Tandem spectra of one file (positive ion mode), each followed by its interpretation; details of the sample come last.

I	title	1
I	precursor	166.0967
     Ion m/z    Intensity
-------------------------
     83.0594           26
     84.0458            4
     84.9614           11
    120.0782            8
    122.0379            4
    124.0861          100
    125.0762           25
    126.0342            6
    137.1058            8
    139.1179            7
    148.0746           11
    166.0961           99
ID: C8H12N3O+; most likely C8H11N3O as [M+H]+. No structure assigned. A better scan would help confirm this. Elutes at 11.9 min.
Peak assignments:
- 166.0961 = precursor
- 124.0861 = C6H10N3+
- 84.0458 = C4H6NO+
- 83.0594 = C4H7N2+

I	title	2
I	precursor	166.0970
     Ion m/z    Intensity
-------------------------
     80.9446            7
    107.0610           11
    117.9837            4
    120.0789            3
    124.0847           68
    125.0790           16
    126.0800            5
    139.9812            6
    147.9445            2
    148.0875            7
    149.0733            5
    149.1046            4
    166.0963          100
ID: C8H12N3O+; most likely C8H11N3O as [M+H]+. No structure assigned. Elutes at 11.9 min.

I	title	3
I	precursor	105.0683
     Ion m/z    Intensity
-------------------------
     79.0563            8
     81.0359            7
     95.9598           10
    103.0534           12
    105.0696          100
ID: Ion formula probably C8H9+. Elutes at 12.2 min.

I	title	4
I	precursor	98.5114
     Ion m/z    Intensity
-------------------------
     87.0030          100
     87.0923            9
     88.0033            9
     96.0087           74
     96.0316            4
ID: Formula: undetermined. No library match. Elutes at 12.4 min.

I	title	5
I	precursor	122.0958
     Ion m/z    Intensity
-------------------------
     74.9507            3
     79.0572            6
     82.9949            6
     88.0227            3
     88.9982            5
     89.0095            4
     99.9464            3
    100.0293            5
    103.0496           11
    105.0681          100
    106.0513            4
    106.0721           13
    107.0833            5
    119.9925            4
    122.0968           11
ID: The ion is C8H12N+. Class: Benzene and substituted derivatives. A better scan would help confirm this. Elutes at 12.4 min.
Peak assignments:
- 122.0968 = precursor
- 105.0681 = C8H9+

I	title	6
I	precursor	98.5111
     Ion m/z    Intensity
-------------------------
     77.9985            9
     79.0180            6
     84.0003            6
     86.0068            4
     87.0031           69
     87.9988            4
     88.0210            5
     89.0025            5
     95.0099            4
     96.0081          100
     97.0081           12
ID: Formula: undetermined. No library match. Elutes at 12.5 min.

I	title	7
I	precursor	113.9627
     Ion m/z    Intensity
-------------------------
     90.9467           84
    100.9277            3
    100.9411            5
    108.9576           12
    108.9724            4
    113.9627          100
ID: Probably not a sample metabolite as such: iron adduct ion, FeC2H4NO+. A better scan would help confirm this. Elutes at 12.6 min.

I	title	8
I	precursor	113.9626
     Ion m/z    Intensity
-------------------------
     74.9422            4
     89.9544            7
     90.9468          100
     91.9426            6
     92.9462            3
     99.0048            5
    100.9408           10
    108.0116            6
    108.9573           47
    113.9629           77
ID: Likely inorganic or metal-containing ion. Elutes at 12.6 min.

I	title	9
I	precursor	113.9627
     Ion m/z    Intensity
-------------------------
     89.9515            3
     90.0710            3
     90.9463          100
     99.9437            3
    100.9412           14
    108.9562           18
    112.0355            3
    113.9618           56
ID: Probably not a sample metabolite as such: iron adduct ion, FeC2H4NO+. A better scan would help confirm this. Elutes at 12.6 min.

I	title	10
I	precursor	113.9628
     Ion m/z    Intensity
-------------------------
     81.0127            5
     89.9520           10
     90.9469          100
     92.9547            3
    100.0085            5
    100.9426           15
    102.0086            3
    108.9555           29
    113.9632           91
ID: Probably not a sample metabolite as such: iron adduct ion, FeC2H4NO+. A better scan would help confirm this. Elutes at 12.6 min.

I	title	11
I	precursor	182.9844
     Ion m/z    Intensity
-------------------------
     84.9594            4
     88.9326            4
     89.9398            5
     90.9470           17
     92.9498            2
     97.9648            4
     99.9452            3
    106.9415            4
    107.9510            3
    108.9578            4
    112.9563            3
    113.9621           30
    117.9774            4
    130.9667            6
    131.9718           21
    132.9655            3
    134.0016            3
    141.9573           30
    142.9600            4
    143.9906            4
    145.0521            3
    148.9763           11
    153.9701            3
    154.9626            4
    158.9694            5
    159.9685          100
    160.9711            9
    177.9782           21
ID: Likely inorganic or metal-containing ion. Elutes at 12.6 min.

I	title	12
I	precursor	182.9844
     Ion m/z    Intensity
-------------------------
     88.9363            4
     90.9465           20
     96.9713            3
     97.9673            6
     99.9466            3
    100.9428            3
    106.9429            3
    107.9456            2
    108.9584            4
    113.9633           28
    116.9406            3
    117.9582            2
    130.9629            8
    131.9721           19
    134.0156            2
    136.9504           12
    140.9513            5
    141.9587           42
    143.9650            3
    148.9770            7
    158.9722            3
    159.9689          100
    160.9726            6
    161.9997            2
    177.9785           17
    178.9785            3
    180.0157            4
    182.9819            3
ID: Likely inorganic or metal-containing ion. Elutes at 12.6 min.

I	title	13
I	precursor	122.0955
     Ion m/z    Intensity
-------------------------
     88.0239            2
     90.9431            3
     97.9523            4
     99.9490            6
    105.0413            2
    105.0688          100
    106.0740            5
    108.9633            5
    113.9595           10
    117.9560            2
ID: The ion is C8H12N+. A better scan would help confirm this. Elutes at 12.7 min.
Peak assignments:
- 105.0688 = C8H9+

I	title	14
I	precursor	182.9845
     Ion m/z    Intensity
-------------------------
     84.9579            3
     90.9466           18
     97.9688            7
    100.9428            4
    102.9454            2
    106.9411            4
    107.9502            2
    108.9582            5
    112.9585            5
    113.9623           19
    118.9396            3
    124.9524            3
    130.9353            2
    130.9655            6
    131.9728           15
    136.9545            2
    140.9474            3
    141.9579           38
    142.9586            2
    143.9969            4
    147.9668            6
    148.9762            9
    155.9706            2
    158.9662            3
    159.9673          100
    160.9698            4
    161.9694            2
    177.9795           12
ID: Likely inorganic or metal-containing ion. Elutes at 12.7 min.

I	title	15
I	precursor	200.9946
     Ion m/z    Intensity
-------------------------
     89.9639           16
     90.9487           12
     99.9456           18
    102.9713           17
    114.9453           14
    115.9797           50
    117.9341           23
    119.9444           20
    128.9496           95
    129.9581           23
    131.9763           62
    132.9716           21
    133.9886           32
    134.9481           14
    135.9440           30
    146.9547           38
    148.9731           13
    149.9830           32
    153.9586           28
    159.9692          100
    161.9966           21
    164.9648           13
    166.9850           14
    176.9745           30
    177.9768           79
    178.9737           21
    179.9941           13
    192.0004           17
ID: Likely inorganic or metal-containing ion. A better scan would help confirm this. Elutes at 12.7 min.

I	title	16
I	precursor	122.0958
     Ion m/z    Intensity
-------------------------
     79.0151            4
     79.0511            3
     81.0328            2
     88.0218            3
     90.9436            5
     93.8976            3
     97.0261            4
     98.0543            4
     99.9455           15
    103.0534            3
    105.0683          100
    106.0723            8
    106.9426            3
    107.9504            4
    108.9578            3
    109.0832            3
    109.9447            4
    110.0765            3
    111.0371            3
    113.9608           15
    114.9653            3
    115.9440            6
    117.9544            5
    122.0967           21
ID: The ion is C8H12N+. Class: Benzene and substituted derivatives. A better scan would help confirm this. Elutes at 12.7 min.
Peak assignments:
- 122.0967 = precursor
- 105.0683 = C8H9+

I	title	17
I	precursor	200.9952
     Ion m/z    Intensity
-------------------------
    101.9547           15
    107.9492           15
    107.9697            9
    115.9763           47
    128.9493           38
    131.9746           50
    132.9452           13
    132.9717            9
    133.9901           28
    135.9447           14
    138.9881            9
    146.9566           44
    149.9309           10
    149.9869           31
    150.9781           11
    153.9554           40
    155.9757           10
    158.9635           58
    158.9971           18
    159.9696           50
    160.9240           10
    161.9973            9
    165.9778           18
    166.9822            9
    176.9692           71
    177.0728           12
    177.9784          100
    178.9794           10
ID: Likely inorganic or metal-containing ion. Elutes at 12.7 min.

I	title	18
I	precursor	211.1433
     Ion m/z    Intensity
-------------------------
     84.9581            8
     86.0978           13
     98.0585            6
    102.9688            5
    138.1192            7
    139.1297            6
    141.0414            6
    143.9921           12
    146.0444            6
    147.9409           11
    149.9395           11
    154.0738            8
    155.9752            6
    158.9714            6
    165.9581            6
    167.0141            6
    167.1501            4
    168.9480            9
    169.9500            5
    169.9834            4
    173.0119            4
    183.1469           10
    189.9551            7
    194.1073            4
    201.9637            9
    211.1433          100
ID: The ion is C11H19N2O2+. A better scan would help confirm this. Elutes at 12.7 min.

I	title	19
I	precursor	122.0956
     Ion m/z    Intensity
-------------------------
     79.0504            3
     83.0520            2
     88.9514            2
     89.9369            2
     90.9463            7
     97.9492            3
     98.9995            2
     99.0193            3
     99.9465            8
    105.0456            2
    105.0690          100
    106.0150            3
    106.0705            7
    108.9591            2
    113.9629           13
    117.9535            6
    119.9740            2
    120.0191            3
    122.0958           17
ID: The ion is C8H12N+. Class: Benzene and substituted derivatives. A better scan would help confirm this. Elutes at 12.7 min.
Peak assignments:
- 122.0958 = precursor
- 105.0690 = C8H9+

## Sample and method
Species named by the depositors: Escherichia coli
Mass spectrometer: maXis 4G
Medium: tryptic soy broth
Material: culture supernatant
Extract: solid-phase extraction, methanol eluate
Data set: AMG Bloom Attack
MassIVE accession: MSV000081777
